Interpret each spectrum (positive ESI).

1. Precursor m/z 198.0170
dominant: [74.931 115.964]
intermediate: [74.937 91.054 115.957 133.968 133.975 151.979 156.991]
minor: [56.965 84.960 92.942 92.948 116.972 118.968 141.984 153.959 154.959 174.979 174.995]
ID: Reads as inorganic or metal-containing ion. Confidence 0.80. Observed at 703 s.

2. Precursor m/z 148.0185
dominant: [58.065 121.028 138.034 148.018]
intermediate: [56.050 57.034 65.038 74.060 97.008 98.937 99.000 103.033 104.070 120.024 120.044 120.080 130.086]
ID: Losses from the precursor: CO to 120.024. Low-mass fragments fit 57.034 C3H5O+, 56.050 C3H6N+. No formula scored well. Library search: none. Observed at 826 s.

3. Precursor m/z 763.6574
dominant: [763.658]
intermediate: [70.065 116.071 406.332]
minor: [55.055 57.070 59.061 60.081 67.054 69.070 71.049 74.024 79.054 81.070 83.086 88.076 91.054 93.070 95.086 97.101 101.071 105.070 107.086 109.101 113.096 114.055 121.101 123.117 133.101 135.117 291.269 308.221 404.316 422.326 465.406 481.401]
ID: Low-mass fragments fit 135.117 C10H15+, 123.117 C9H15+, 116.071 C5H10NO2+, 109.101 C8H13+, 107.086 C8H11+, 101.071 C4H9N2O+, 97.101 C7H13+, 95.086 C7H11+, 93.070 C7H9+, 91.054 C7H7+, 88.076 C4H10NO+, 83.086 C6H11+, 81.070 C6H9+, 79.054 C6H7+, 74.024 C2H4NO2+, 71.049 C4H7O+, 70.065 C4H8N+, 69.070 C5H9+, 67.054 C5H7+, 60.081 C3H10N+, 59.061 C2H7N2+, 57.070 C4H9+, 55.055 C4H7+. No formula scored well. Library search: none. Observed at 698 s.

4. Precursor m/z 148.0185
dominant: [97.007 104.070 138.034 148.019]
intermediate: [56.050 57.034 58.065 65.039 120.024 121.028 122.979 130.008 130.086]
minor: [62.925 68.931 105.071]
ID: Losses from the precursor: H2O to 130.008, CO to 120.024. Low-mass fragments fit 57.034 C3H5O+, 56.050 C3H6N+. No formula scored well. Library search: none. Observed at 783 s.

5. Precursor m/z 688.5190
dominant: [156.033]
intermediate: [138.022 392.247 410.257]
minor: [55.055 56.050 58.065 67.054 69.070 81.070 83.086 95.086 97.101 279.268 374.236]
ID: Low-mass fragments fit 69.070 C5H9+, 58.065 C3H8N+, 56.050 C3H6N+. Candidate ion formulas, none certain: C38H74NO7S+ 0.10. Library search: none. Observed at 694 s.

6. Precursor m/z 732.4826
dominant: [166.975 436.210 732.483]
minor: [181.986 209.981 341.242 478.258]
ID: Candidate ion formulas, none certain: C38H71NO10P+ 0.62. Top candidate: [M+H]+ of C38H70NO10P. Assuming C38H71NO10P+: main product ions: 436.210 C19H35NO8P+, 209.981 C4H5NO7P+, 181.986 C3H5NO6P+, 166.975 C3H4O6P+. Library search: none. Observed at 699 s.

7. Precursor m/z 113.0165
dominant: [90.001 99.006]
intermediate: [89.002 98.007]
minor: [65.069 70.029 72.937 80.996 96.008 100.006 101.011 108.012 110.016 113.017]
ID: No formula scored well. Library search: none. Observed at 702 s.

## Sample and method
Source given for the study: community of bacterial strains
Acquired on: Q Exactive Plus
Method: Q Exactive Plus, C18, positive mode
Material: bacterial culture ethyl acetate extract
Setting: sponge outer cup
Medium: marine broth
Extract: ethyl acetate
Title: 18 Bacterial Strains Cliona Patera 03092020
Accession: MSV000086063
